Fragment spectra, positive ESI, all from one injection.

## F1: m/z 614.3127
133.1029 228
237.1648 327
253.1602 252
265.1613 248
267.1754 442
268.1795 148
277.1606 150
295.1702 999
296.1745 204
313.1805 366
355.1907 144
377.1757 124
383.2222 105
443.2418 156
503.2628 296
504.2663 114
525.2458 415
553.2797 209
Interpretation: Ranked ion formulas (unconfirmed): C37H44NO7+, score 0.13. Retention 6.3 min.

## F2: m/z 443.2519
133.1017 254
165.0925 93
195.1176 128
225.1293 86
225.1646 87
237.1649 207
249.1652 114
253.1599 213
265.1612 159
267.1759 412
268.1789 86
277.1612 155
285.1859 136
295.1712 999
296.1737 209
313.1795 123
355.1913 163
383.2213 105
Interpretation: Ranked ion formulas (unconfirmed): C25H35N2O5+, score 0.09. Retention 6.3 min.

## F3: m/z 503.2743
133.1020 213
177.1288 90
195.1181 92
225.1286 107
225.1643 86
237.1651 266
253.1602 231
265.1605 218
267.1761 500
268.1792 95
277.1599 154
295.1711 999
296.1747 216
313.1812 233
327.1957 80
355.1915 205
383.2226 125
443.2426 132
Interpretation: Best ion formula, uncertain: C27H44KO6+. This ion alone may not settle the call. Retention 6.3 min.

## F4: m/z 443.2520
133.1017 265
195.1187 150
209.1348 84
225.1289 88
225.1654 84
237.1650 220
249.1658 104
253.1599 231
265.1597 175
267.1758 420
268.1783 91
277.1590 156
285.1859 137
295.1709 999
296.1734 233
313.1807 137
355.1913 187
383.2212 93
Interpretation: Ranked ion formulas (unconfirmed): C25H35N2O5+, score 0.21. Retention 6.3 min.

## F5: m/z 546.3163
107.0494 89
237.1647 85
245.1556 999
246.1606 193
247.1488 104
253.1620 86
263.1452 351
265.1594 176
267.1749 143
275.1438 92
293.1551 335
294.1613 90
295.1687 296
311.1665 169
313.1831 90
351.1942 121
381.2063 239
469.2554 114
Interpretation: Ranked ion formulas (unconfirmed): C27H49NO8P+, score 0.14. Retention 6.3 min.

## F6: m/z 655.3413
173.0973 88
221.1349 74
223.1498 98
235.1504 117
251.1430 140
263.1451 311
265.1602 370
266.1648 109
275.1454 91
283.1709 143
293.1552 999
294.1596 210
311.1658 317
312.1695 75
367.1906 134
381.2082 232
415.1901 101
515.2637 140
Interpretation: Unassigned. Retention 6.3 min.

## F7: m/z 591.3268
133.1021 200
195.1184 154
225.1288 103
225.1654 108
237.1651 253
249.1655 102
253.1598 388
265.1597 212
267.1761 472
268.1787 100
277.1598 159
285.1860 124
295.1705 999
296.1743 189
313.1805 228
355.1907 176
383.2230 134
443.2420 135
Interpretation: Best ion formula, uncertain: C31H47N2O9+. This ion alone may not settle the call. Retention 6.3 min.

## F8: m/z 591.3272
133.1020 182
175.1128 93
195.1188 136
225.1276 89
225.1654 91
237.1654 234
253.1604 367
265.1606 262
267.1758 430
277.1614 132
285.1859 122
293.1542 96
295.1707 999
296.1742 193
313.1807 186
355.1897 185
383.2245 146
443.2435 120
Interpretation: Best ion formula, uncertain: C31H47N2O9+. This ion alone may not settle the call. Retention 6.4 min.

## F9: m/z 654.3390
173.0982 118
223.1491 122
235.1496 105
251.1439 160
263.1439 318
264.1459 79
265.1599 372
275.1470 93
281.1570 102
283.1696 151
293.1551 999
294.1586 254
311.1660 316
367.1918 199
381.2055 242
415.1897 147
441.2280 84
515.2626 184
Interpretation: Ranked ion formulas (unconfirmed): C33H53NO10P+, score 0.26. Retention 6.4 min.

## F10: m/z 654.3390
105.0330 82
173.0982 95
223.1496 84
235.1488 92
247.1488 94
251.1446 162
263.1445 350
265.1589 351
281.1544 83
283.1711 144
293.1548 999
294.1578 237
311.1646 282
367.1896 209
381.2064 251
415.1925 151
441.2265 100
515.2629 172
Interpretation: Ranked ion formulas (unconfirmed): C40H48NO7+, score 0.09. Retention 6.4 min.

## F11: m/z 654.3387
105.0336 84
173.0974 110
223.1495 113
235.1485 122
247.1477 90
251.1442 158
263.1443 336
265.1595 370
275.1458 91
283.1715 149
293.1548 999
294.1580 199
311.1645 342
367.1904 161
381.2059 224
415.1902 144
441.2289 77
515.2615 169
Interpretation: Ranked ion formulas (unconfirmed): C33H53NO10P+, score 0.20. Retention 6.5 min.

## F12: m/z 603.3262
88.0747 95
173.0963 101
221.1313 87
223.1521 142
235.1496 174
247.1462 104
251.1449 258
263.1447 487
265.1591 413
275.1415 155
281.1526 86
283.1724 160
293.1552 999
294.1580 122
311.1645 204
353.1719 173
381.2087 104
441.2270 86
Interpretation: Best ion formula, uncertain: C32H47N2O9+. This ion alone may not settle the call. Retention 6.5 min.

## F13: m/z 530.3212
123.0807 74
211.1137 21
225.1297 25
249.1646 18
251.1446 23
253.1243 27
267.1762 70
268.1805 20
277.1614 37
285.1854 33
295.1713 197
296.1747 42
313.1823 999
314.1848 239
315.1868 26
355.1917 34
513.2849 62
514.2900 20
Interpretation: Ranked ion formulas (unconfirmed): C27H49NO7P+, score 0.17. Retention 6.5 min.

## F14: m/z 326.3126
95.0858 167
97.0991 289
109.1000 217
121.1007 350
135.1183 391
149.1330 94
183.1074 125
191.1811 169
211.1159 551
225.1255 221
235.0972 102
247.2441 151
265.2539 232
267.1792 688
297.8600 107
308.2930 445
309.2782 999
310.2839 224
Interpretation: Low-mass fragments fit 97.0991 C7H13+. Retention 6.7 min.

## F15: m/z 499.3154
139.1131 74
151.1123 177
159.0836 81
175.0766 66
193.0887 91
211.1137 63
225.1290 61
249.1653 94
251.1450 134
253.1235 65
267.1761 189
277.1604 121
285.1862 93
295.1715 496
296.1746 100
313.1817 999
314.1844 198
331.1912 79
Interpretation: Low-mass fragments fit 139.1131 C9H15O+. Ranked ion formulas (unconfirmed): C29H43N2O5+, score 0.25. Retention 6.7 min.

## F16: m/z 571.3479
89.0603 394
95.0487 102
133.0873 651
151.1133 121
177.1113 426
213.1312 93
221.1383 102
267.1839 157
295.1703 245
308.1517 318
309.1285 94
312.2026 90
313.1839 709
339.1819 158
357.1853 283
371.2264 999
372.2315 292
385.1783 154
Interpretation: Low-mass fragments fit 151.1133 C10H15O+, 89.0603 C4H9O2+. Retention 6.8 min.

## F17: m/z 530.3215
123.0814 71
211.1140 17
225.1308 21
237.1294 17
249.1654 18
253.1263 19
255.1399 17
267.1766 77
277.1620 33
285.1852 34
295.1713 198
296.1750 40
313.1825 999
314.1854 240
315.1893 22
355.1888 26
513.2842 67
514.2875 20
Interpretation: Ranked ion formulas (unconfirmed): C27H49NO7P+, score 0.18; C25H50NNaO7P+, score 0.08. Retention 6.8 min.

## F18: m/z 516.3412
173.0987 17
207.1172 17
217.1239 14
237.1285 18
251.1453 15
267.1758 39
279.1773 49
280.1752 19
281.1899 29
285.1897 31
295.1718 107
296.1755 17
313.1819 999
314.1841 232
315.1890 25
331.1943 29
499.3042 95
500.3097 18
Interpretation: Ranked ion formulas (unconfirmed): C27H51NO6P+, score 0.14; C29H46N3O5+, score 0.11. Retention 6.9 min.

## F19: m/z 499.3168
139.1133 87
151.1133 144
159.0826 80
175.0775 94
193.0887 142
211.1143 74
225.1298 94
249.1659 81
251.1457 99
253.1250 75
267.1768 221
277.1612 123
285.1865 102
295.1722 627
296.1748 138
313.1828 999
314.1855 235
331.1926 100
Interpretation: Low-mass fragments fit 151.1133 C10H15O+, 139.1133 C9H15O+. Retention 6.9 min.

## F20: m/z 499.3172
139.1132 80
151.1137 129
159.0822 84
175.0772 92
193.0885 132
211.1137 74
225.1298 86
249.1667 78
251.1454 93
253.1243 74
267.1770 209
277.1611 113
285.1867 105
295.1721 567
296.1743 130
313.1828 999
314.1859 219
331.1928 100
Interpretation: Low-mass fragments fit 139.1132 C9H15O+. Ranked ion formulas (unconfirmed): C26H47N2O5S+, score 0.14. Retention 6.9 min.

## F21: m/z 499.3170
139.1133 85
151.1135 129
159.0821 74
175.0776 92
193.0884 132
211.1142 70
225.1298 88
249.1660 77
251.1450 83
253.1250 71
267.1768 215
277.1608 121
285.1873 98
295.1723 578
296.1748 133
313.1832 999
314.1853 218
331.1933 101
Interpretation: Low-mass fragments fit 139.1133 C9H15O+. Ranked ion formulas (unconfirmed): C26H47N2O5S+, score 0.09. Retention 6.9 min.

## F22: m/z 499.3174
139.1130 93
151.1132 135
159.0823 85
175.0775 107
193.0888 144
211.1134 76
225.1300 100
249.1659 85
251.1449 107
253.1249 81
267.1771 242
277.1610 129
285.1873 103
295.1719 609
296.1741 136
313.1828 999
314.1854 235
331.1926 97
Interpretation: Low-mass fragments fit 151.1132 C10H15O+. Ranked ion formulas (unconfirmed): C26H47N2O5S+, score 0.13. Retention 6.9 min.

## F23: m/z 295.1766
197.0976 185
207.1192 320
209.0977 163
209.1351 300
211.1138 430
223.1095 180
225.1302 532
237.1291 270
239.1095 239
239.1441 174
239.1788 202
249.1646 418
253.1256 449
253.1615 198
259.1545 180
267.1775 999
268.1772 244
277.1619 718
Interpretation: Losses from the precursor: 2 H2O to 259.1545. Ranked ion formulas (unconfirmed): C13H27O7+, score 0.28. Retention 7.0 min.

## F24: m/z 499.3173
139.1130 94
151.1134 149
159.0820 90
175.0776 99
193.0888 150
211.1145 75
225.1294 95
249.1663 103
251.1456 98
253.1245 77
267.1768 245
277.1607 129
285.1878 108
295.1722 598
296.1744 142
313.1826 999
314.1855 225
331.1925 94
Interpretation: Low-mass fragments fit 139.1130 C9H15O+. Ranked ion formulas (unconfirmed): C26H47N2O5S+, score 0.13. Retention 7.0 min.

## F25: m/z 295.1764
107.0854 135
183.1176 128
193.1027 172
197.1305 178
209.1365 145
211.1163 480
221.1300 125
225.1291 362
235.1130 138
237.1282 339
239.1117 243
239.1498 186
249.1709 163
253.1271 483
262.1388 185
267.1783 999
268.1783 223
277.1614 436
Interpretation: Losses from the precursor: C3H6 to 253.1271, CH2O2 to 249.1709, C4H8 to 239.1117. Ranked ion formulas (unconfirmed): C13H27O7+, score 0.57; C14H23N4O3+, score 0.12. Top candidate: [M+H]+ of C13H26O7. Retention 7.0 min.

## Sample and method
Species: Euphorbia myrsinites
Mass spectrometer: Maxis II q-TOF
Preparation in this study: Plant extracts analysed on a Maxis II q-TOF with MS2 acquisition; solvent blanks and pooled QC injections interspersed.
Sample: material: stem
Data set: Various plant parts
